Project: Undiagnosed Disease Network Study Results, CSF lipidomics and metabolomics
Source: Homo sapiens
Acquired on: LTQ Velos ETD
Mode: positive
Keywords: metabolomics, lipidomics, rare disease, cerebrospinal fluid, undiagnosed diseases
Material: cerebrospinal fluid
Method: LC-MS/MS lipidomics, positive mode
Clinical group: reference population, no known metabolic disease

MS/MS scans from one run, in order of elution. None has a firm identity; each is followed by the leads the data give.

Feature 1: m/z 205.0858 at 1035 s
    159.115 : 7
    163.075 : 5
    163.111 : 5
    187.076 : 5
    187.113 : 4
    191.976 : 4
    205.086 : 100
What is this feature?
Tentative composition C12H13O3+. This scan alone may not settle the call.

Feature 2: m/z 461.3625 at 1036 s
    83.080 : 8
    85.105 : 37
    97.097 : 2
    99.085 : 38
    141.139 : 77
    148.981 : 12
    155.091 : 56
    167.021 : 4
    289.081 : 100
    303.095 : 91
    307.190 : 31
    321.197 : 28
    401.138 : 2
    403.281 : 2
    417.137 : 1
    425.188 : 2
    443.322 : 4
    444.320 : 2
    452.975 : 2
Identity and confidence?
Composition C29H49O4+; not identified further. This scan alone may not settle the call. Much of the strong signal is not assigned to this ion.

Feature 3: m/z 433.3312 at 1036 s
    98.984 : 52
    119.910 : 4
    132.988 : 3
    146.133 : 3
    149.023 : 100 C8H5O3+
    166.142 : 3
    196.047 : 3
    206.770 : 3
    208.955 : 6
    210.950 : 8
    231.073 : 4
    252.783 : 4
    255.903 : 3
    370.863 : 3
Annotation?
Tentative composition C27H45O4+.
Chance of each structure for C27H44O4 [M+H]+: 2-O-decyl 1-O-nonyl benzene-1,2-dicarboxylate, CCCCCCCCCCOC(=O)c1ccccc1C(=O)OCCCCCCCCC (0.16) | not listed (0.84)

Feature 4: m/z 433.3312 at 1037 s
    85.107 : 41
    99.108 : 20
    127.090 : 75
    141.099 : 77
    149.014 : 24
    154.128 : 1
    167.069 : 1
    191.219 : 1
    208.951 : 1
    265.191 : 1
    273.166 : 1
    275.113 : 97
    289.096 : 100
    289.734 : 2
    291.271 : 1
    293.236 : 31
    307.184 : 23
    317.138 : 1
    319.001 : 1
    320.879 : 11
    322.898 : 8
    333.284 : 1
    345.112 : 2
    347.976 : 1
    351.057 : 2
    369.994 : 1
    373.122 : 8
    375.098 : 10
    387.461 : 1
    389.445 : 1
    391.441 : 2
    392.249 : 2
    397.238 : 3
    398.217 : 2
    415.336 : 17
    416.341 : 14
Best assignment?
Tentative composition C27H45O4+. This scan alone may not settle the call. Much of the strong signal is not assigned to this ion.

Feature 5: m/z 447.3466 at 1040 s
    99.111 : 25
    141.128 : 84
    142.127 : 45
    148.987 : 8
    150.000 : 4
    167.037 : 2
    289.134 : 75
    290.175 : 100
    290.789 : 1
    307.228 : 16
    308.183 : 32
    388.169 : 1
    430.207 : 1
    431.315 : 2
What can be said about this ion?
Tentative composition C28H47O4+. Much of the strong signal is not assigned to this ion.

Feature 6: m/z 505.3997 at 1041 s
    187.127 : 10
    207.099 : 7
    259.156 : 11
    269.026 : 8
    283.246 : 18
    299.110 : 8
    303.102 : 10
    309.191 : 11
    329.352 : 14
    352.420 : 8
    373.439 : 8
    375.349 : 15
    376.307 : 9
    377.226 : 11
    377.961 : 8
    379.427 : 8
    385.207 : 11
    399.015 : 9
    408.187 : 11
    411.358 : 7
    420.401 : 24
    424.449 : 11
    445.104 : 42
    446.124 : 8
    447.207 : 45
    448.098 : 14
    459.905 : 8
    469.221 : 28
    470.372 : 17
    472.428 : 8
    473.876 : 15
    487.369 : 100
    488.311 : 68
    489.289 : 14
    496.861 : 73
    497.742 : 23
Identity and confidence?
Tentative composition C30H53N2O4+. This scan alone may not settle the call. Much of the strong signal is not assigned to this ion.

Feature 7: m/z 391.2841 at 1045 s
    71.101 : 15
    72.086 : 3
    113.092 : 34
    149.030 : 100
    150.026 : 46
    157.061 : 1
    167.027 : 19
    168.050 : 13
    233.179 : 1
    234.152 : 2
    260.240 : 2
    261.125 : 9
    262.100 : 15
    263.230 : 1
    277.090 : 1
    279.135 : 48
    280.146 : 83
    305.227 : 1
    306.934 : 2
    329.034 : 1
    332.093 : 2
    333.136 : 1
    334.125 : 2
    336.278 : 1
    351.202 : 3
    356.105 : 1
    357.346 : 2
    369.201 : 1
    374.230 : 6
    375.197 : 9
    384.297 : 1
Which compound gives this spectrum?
Tentative composition C24H39O4+. This scan alone may not settle the call. Much of the strong signal is not assigned to this ion.

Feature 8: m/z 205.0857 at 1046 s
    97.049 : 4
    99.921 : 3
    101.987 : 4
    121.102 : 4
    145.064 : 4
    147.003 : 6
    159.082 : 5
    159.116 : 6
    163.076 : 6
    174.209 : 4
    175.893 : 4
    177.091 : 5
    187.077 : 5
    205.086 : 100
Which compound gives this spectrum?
Tentative composition C12H13O3+.

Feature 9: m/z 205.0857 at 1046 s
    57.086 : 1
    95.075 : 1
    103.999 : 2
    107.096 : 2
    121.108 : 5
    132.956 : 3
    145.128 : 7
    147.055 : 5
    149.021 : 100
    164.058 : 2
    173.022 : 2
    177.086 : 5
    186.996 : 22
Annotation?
Composition C12H13O3+; not identified further. This scan alone may not settle the call. Much of the strong signal is not assigned to this ion.

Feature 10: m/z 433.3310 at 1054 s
    98.984 : 43
    128.953 : 3
    149.023 : 100 C8H5O3+
    167.036 : 3
    208.954 : 7
    210.950 : 6
    244.226 : 2
    260.144 : 3
    332.113 : 3
    426.243 : 2
What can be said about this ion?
Tentative composition C27H45O4+.
Chance of each structure for C27H44O4 [M+H]+: 2-O-decyl 1-O-nonyl benzene-1,2-dicarboxylate, CCCCCCCCCCOC(=O)c1ccccc1C(=O)OCCCCCCCCC (0.16) | not listed (0.84)

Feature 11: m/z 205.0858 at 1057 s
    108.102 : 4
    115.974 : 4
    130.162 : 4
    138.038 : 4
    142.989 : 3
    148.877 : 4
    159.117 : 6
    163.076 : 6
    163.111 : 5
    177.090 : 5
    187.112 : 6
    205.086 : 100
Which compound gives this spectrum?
Tentative composition C12H13O3+.

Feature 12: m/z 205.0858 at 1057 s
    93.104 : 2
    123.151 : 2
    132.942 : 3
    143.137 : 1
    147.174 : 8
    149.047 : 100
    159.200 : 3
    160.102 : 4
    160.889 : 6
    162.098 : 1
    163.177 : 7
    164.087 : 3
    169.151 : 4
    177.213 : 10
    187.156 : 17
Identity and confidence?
Tentative composition C12H13O3+. This scan alone may not settle the call. Much of the strong signal is not assigned to this ion.

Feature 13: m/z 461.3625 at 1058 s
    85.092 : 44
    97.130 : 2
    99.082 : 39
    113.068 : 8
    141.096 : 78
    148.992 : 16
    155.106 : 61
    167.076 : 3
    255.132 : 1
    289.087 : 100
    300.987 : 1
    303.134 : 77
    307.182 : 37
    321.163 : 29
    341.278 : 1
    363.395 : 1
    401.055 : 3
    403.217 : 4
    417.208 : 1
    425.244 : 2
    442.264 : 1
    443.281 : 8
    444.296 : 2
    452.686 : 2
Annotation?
Composition C29H49O4+; not identified further. This scan alone may not settle the call. Much of the strong signal is not assigned to this ion.

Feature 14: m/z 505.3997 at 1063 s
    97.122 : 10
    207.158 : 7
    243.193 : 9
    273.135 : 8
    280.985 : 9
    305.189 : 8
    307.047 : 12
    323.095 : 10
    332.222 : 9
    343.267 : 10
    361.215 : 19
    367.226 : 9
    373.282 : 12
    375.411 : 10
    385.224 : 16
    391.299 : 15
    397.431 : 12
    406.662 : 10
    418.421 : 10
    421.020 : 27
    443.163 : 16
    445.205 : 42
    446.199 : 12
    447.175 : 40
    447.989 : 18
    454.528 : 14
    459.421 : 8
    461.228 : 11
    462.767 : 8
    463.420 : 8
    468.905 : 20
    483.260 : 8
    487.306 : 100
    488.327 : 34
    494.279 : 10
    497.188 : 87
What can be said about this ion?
Tentative composition C30H53N2O4+. This scan alone may not settle the call. Much of the strong signal is not assigned to this ion.

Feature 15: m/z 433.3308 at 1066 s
    96.045 : 2
    98.984 : 40
    101.043 : 3
    116.971 : 3
    133.086 : 3
    149.023 : 100 C8H5O3+
    208.952 : 4
    210.952 : 5
    240.212 : 3
    265.993 : 4
Annotation?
Tentative composition C27H45O4+.
Chance of each structure for C27H44O4 [M+H]+: 2-O-decyl 1-O-nonyl benzene-1,2-dicarboxylate, CCCCCCCCCCOC(=O)c1ccccc1C(=O)OCCCCCCCCC (0.16) | not listed (0.84)

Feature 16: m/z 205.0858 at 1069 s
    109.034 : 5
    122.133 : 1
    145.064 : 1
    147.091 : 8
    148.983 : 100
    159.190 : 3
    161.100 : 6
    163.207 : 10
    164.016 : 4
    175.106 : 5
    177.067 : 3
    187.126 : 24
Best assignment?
Tentative composition C12H13O3+. This scan alone may not settle the call. Much of the strong signal is not assigned to this ion.
